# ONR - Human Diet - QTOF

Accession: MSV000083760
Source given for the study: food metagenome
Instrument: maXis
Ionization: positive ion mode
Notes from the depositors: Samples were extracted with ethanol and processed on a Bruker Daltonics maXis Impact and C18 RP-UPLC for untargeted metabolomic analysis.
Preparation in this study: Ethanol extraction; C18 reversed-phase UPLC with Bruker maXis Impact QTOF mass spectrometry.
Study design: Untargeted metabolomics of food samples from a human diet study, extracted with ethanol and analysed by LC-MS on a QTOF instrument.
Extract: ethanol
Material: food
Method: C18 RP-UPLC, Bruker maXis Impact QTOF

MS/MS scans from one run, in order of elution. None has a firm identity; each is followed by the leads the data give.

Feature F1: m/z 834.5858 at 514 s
VERY STRONG (over 50%): [184.074 [C5H15NO4P+]]
STRONG (20 to 50%): [575.505 [C37H67O4+]]
MEDIUM (5 to 20%): [576.509,577.519 [C37H69O4+],652.610,776.592,834.585 [precursor]]
WEAK (up to 5%): [109.103,146.982,185.078,263.242,651.534,777.597,787.414]
Interpretation: Probably PC 36:2;O3, C44H84NO11P, as [M+H]+. A better scan would help confirm this.

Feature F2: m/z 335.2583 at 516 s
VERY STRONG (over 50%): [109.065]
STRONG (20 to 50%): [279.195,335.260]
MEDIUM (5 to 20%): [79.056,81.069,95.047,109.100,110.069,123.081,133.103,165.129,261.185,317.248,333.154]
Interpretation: Mass differences fit H2O to 317.248, C4H8 to 279.195. Low-mass fragments fit 109.065 C7H9O+. No formula scored well. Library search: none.

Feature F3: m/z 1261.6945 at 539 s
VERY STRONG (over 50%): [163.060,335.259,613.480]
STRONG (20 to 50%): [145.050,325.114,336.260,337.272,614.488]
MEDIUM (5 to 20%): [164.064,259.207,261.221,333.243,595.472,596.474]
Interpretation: Low-mass fragments fit 145.050 C6H9O4+. No formula scored well. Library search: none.

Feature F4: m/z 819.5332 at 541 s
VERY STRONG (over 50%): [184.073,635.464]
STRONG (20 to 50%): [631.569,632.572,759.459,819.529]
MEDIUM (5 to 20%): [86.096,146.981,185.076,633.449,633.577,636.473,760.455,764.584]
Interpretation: Ion formula probably C44H78NNaO9P+. The selected precursor is its M+1 isotope peak.

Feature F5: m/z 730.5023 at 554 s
VERY STRONG (over 50%): [571.471 [C37H63O4+]]
STRONG (20 to 50%): [184.073 [C5H15NO4P+],572.476]
MEDIUM (5 to 20%): [145.103,159.114,302.245,315.234,573.476]
WEAK (up to 5%): [119.084,186.139,260.210,313.277,587.471,597.422]
Interpretation: Ion formula probably C39H73NO9P+.

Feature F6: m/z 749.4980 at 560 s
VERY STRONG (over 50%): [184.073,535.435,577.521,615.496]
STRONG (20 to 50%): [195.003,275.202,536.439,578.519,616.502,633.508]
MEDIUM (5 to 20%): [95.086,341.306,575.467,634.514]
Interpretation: Low-mass fragments fit 95.086 C7H11+. No formula scored well. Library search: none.

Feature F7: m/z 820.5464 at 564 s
VERY STRONG (over 50%): [184.073,635.462 [C32H69NaO8P+],637.480]
STRONG (20 to 50%): [146.981 [C2H5NaO4P+],631.567 [C41H75O4+],632.572,638.481,759.457,760.471,761.471,820.544 [precursor]]
MEDIUM (5 to 20%): [636.468,762.467 [C40H70NNaO9P+ (C4H10 lost)],818.521]
Interpretation: Ion formula probably C44H80NNaO9P+.

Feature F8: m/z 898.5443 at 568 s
VERY STRONG (over 50%): [595.472]
STRONG (20 to 50%): [596.476]
MEDIUM (5 to 20%): [188.091 [C8H14NO4+],220.036 [C7H11NO5P+],597.478]
WEAK (up to 5%): [121.101,152.071,206.104,261.221 [C18H29O+],268.058,286.071,304.079 [C8H19NO9P+],814.501 [C46H73NO9P+ (CH8O4 lost)],862.518]
Interpretation: Probably PI 38:7, C47H77O13P, as [M+NH4]+.

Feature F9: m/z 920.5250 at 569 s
VERY STRONG (over 50%): [326.061]
STRONG (20 to 50%): [290.040 [C8H14NNaO7P+],920.523 [precursor]]
MEDIUM (5 to 20%): [164.007,206.019 [C4H10NNaO5P+],228.085 [C8H15NNaO5+],308.054,327.066,595.473 [C39H63O4+],617.464 [C34H65O9+],715.428,758.474 [C41H70NNaO8P+],793.501,885.503]
Interpretation: Ion formula probably C47H80NNaO13P+. Another ion of the same compound would help confirm this.

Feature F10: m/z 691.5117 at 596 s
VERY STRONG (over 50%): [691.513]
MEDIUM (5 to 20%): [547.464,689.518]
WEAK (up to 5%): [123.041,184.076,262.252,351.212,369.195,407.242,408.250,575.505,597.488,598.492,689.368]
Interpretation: Ion formula probably C39H72NaO8+. Another ion of the same compound would help confirm this.

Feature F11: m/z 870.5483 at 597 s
VERY STRONG (over 50%): [597.487]
STRONG (20 to 50%): [598.490]
MEDIUM (5 to 20%): [158.080 [C7H12NO3+],176.092 [C7H14NO4+],220.037 [C7H11NO5P+],599.497,736.534,800.516,816.520 [C46H75NO9P+ (3 H2O lost)]]
WEAK (up to 5%): [121.100,263.234,274.071,617.452,801.527]
Interpretation: Ion formula probably C46H81NO12P+. A better scan would help confirm this.

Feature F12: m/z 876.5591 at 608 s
VERY STRONG (over 50%): [573.487 [C37H65O4+]]
STRONG (20 to 50%): [574.491]
MEDIUM (5 to 20%): [188.092 [C8H14NO4+],575.492]
WEAK (up to 5%): [119.083,121.100,206.100,220.037 [C7H11NO5P+],239.239,261.219,286.069,576.499,858.556,876.572]
Interpretation: Ion formula probably C45H83NO13P+. Another ion of the same compound would help confirm this.

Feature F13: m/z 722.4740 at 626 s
VERY STRONG (over 50%): [585.488]
STRONG (20 to 50%): [164.008 [C2H8NNaO4P+],551.502,581.454 [C36H62NaO4+],586.491,621.484]
MEDIUM (5 to 20%): [120.967,552.508,559.471,599.503 [C37H68NaO4+],622.483,719.467,720.462,722.473 [precursor]]
Interpretation: Ion formula probably C38H70NNaO8P+.

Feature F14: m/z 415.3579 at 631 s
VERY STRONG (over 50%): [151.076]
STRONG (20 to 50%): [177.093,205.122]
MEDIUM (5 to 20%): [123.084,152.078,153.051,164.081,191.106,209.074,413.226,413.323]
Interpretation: Formula candidates: C28H47O2+ (44% of fragment height). Assuming C28H47O2+: peaks explained: 205.122 C13H17O2+, 191.106 C12H15O2+, 151.076 C9H11O2+. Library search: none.

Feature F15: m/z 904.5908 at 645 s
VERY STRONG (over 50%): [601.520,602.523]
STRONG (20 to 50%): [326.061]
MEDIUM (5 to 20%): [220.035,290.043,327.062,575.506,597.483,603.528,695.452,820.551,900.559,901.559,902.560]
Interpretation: Ion C47H87NO13P+, likely [M+H]+ of C47H86NO13P; structure open.

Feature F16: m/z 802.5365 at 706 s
VERY STRONG (over 50%): [146.982 [C2H5NaO4P+],619.470,802.534 [precursor]]
STRONG (20 to 50%): [523.327,597.495,620.469,639.493,743.466,744.464]
MEDIUM (5 to 20%): [339.287 [C19H40NaO3+],598.504,640.509,757.632,799.550]
Interpretation: Ion C44H78NNaO8P+, likely [M+Na]+ of C44H78NO8P; structure open. Likely class: Glycerophospholipids.

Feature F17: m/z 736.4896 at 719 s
VERY STRONG (over 50%): [164.008 [C2H8NNaO4P+],595.470 [C37H64NaO4+],599.507]
STRONG (20 to 50%): [120.966,573.489 [C37H65O4+],600.511,693.445 [C37H67NaO8P+ (C2H5N lost)],736.486 [precursor]]
MEDIUM (5 to 20%): [95.087 [C7H11+],253.104 [C11H18NaO5+],455.216 [C21H37NaO7P+],574.488,596.473,694.450]
Interpretation: Ion formula C39H72NNaO8P+; adduct and structure open. Likely class: Glycerophospholipids.

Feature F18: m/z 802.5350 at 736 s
VERY STRONG (over 50%): [146.982 [C2H5NaO4P+],619.470,802.536 [precursor]]
STRONG (20 to 50%): [620.477 [C35H68NNaO4P+],743.464 [C41H69NaO8P+ (C3H9N lost)]]
MEDIUM (5 to 20%): [86.099,123.040,263.238 [C18H31O+],269.145,597.488 [C39H65O4+],598.498 [C42H64NO+],621.478,744.467,745.474]
Interpretation: Ion formula C44H78NNaO8P+; adduct and structure open.
